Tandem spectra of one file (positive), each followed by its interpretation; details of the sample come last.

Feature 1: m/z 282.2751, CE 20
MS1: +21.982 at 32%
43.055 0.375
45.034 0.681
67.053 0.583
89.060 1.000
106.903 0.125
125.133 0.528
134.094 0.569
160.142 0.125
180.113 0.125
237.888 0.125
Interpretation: The ion is C18H36NO+. This scan alone may not settle the call. Observed at 1751 s.
Peak assignments: 43.055 = C3H7+; 45.034 = C2H5O+; 67.053 = C5H7+; 125.133 = C9H17+ loss of C9H19NO

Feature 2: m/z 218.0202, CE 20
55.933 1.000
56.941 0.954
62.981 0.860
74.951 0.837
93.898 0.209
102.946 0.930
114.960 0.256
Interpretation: Likely inorganic or metal-containing ion. Observed at 1749 s.

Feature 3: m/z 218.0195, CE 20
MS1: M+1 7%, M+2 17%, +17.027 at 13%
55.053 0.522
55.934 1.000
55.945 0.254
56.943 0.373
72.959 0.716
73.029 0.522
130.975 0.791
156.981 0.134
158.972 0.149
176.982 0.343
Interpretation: Likely inorganic or metal-containing ion. Observed at 1750 s.

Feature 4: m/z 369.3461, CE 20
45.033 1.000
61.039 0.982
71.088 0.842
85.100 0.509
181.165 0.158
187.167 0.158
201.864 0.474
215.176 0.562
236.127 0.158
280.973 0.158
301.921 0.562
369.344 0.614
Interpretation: Fragments with one fitting formula: 85.100 C6H13+, 45.033 C2H5O+. Observed at 1750 s.

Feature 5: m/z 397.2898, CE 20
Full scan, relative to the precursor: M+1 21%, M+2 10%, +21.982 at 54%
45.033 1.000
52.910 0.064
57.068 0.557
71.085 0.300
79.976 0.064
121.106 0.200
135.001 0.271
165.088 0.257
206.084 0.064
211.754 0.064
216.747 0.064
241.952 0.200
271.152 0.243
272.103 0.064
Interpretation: Fragments with one fitting formula: 71.085 C5H11+, 57.068 C4H9+, 45.033 C2H5O+. Tentative formulas, best first: C23H41O5+ (score 0.31, explains 53%). Observed at 1751 s.

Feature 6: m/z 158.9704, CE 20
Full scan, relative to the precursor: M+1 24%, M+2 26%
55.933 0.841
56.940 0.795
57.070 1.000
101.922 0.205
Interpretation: Likely inorganic or metal-containing ion. Observed at 1751 s.

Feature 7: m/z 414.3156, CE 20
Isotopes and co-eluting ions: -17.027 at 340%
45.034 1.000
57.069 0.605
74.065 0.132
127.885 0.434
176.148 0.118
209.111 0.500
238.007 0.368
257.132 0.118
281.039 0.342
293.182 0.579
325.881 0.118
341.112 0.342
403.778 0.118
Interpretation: Fragments with one fitting formula: 57.069 C4H9+, 45.034 C2H5O+. Observed at 1749 s.

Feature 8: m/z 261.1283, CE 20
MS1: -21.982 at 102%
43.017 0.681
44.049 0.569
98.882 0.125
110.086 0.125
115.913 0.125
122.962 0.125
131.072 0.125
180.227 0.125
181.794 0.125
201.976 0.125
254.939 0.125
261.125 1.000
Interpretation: Fragments with one fitting formula: 44.049 C2H6N+, 43.017 C2H3O+. Observed at 1752 s.

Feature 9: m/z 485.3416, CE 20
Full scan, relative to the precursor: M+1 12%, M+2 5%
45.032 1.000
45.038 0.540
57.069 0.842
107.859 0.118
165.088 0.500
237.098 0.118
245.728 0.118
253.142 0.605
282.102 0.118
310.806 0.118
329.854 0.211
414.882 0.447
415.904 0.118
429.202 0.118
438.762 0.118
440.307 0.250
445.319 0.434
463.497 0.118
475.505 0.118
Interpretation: Fragments with one fitting formula: 57.069 C4H9+, 45.032 C2H5O+. Observed at 1752 s.

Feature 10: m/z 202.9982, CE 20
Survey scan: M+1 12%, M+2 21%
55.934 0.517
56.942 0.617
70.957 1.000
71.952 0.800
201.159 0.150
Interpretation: Likely inorganic or metal-containing ion. Observed at 1751 s.

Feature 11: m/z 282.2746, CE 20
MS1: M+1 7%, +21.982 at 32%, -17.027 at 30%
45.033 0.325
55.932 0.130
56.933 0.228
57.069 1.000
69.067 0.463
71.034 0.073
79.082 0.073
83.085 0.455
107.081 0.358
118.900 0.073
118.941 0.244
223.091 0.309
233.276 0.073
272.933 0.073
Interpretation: Best ion formula, uncertain: C18H36NO+. This scan alone may not settle the call. Observed at 1752 s.
Peak assignments: 45.033 = C2H5O+; 57.069 = C4H9+; 83.085 = C6H11+ loss of C12H25NO

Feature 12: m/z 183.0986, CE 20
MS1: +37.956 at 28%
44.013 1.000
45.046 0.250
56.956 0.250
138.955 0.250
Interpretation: Best ion formula, uncertain: C6H11N6O+. Observed at 1749 s.
Structure candidates for C6H10N6O [M+H]+, most likely first: dacarbazine, CN(C)N=Nc1[nH]cnc1C(N)=O: 43%; none of these: 57%
Peak assignments: 44.013 = CH2NO+ loss of C5H9N5

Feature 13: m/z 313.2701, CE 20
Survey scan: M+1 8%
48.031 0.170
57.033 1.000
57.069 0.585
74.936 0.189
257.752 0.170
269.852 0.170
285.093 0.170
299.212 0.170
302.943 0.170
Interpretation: Fragments with one fitting formula: 57.069 C4H9+, 57.033 C3H5O+. Tentative formulas, best first: C19H37O3+ (score 0.20, explains 38%). Observed at 1751 s.

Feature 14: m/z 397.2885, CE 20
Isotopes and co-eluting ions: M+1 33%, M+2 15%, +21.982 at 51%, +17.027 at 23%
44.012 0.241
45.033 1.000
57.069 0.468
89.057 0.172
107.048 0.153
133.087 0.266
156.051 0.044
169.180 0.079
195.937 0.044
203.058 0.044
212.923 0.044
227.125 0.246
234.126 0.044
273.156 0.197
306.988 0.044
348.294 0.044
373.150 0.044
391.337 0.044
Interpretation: Fragments with one fitting formula: 57.069 C4H9+, 45.033 C2H5O+. Observed at 1752 s.

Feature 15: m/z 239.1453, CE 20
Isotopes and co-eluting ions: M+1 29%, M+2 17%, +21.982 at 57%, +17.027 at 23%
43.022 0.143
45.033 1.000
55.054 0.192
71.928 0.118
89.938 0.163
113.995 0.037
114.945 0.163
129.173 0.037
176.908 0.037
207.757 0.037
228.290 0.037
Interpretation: Fragments with one fitting formula: 55.054 C4H7+, 45.033 C2H5O+. Observed at 1752 s.

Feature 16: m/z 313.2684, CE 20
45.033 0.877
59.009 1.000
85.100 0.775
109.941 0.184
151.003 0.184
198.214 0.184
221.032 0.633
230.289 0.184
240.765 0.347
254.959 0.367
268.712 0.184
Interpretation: Fragments with one fitting formula: 85.100 C6H13+, 45.033 C2H5O+. Observed at 1750 s.

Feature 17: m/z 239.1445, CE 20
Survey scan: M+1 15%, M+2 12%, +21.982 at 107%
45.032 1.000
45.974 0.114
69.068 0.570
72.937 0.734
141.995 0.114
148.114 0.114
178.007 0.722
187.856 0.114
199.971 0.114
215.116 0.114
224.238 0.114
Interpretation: The ion is C10H23O6+. This scan alone may not settle the call. Some main peaks are unassigned, so the spectrum may be mixed. Observed at 1751 s.

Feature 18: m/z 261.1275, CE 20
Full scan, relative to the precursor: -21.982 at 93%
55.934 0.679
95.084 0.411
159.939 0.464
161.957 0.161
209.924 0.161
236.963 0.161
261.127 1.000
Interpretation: Best ion formula, uncertain: C10H22NaO6+. Another ion of the same compound would help confirm this. Some main peaks are unassigned, so the spectrum may be mixed. Observed at 1751 s.

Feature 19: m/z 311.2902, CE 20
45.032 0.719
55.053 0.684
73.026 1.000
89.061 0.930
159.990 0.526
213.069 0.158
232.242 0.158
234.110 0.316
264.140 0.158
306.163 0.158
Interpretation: Fragments with one fitting formula: 55.053 C4H7+, 45.032 C2H5O+. The spectrum may be mixed. Observed at 1750 s.

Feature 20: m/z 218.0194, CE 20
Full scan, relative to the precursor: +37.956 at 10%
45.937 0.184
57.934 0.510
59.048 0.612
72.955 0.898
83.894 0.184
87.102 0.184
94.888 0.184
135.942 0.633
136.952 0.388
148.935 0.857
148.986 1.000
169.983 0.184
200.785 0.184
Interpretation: Likely inorganic or metal-containing ion. Observed at 1752 s.

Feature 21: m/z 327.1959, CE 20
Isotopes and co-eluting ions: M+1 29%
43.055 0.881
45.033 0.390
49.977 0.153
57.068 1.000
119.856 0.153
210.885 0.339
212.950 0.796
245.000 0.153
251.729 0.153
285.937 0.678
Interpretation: Fragments with one fitting formula: 45.033 C2H5O+, 43.055 C3H7+. Observed at 1750 s.

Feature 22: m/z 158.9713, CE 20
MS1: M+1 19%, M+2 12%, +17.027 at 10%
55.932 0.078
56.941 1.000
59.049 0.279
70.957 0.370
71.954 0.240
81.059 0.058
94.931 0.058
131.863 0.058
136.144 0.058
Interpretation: Likely inorganic or metal-containing ion. Observed at 1750 s.

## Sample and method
Sample origin: Homo sapiens
Mass spectrometer: Bruker TIMS tof MS
Extract: FASP filtrate
Material: urine
This injection: chromatography: Reversed phase; Bruker Intensity Solo 1.8 C18-2 (2.1 × 100 mm 1.8 μm 90 Å); factor: Metabolite peak Area
Study: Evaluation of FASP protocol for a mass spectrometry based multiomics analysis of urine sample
